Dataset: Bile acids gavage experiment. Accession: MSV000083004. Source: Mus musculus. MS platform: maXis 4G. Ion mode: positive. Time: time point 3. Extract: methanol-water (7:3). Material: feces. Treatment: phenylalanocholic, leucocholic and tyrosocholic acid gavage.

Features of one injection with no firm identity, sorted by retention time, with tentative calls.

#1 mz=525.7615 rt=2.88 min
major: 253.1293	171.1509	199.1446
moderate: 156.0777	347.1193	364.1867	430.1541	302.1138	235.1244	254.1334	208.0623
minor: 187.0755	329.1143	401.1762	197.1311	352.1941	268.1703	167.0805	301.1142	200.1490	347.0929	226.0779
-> Fragments with one fitting formula: 171.1509 C9H19N2O+.

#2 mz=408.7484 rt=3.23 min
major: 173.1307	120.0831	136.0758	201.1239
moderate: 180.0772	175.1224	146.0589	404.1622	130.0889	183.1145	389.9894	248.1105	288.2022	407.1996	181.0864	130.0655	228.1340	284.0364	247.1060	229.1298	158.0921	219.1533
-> Fragments with one fitting formula: 130.0655 C9H8N+.

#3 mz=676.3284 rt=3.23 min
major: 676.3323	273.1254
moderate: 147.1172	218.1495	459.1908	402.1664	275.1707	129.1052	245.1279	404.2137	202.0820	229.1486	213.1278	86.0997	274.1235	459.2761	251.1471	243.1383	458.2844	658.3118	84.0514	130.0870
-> Fragments with one fitting formula: 147.1172 C11H15+.

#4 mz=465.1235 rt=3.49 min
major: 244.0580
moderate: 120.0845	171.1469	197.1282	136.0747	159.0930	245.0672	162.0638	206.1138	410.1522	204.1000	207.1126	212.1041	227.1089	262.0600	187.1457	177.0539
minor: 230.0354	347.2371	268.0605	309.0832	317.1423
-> Ranked ion formulas (unconfirmed): C20H25N4O5S2+ 0.10.

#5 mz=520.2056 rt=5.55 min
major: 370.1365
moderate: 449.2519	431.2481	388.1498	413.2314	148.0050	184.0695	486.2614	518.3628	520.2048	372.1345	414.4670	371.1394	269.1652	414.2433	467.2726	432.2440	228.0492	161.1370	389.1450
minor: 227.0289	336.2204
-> No annotation.
